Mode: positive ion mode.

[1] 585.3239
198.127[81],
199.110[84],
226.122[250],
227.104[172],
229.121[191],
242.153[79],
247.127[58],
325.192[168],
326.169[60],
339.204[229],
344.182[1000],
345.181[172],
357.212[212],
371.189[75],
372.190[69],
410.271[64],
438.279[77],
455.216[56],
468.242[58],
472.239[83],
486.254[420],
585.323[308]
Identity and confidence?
C26H45N6O9+; most likely C26H44N6O9 as [M+H]+. No structure assigned. Likely class: Carboxylic acids and derivatives. A better scan would help confirm this. Eluted at 1.2 min.
Annotated peaks: 585.323 C26H45N6O9+ (precursor); 486.254 C21H36N5O8+ loss of C5H9NO; 468.242 C21H34N5O7+ loss of C5H11NO2; 438.279 C19H40N3O8+ loss of C7H5N3O; 410.271 C19H40NO8+ loss of C7H5N5O; 372.190 C15H26N5O6+; 226.122 C15H16NO+; 198.127 C14H16N+

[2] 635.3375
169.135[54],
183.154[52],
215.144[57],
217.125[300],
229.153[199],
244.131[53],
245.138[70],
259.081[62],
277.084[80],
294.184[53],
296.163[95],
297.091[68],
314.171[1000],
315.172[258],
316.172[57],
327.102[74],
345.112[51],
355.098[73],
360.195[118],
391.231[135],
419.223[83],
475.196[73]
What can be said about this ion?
C30H47N6O9+; most likely C30H46N6O9 as [M+H]+. No structure assigned. Eluted at 1.3 min.
Structure candidates for C30H46N6O9 [M+H]+, most likely first: CC(C)CC(NC(=O)C1CCCN1C(=O)C1CCC(=O)N1)C(=O)N1CCCC1C(=O)N1CCCC1C(=O)NC(C(=O)O)C(C)O (in silico) (0.10); CCC(C)C(NC(=O)C1CCCN1C(=O)C1CCC(=O)N1)C(=O)N1CCCC1C(=O)N1CCCC1C(=O)NC(C(=O)O)C(C)O (in silico) (0.03); none of these (0.87)
Annotated peaks: 314.171 C14H24N3O5+; 229.153 C11H21N2O3+; 217.125 C14H17O2+; 215.144 C15H19O+; 169.135 C9H17N2O+

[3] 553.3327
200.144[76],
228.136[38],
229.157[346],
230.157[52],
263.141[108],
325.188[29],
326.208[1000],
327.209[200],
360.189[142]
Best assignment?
Tentatively CCC(C)C(NC(=O)C(N)CC(N)=O)C(=O)N1CCCC1C(=O)N1CCCC1C(=O)NC(CC(C)C)C(=O)O or a related isomer (C26H44N6O7, [M+H]+). Likely class: Polypeptides. Eluted at 1.5 min.
Structure candidates for C26H44N6O7 [M+H]+, most likely first: CCC(C)C(NC(=O)C(N)CC(N)=O)C(=O)N1CCCC1C(=O)N1CCCC1C(=O)NC(CC(C)C)C(=O)O (0.36); CCC(C)C(NC(=O)C1CCCN1C(=O)C1CCCN1C(=O)C(NC(=O)C(N)CC(N)=O)C(C)CC)C(=O)O (in silico) (0.05); CC(C)CC(NC(=O)C1CCCN1C(=O)C1CCCN1C(=O)C(NC(=O)C(N)CCC(N)=O)C(C)C)C(=O)O (in silico) (0.03); none of these (0.56)
Annotated peaks: 200.144 C14H18N+

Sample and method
Sample origin: Pseudomonas
Acquired on: micrOTOF-Q II
Preparation in this study: Isolates cultured and extracted; LC-MS/MS on a Bruker micrOTOF-Q II.
Method: micrOTOF-Q II LC-MS/MS
Data set: 262 Pseudomonas Collection
Keywords: Pseudomonas, Natural Prodcuts, Specialized Metabolites
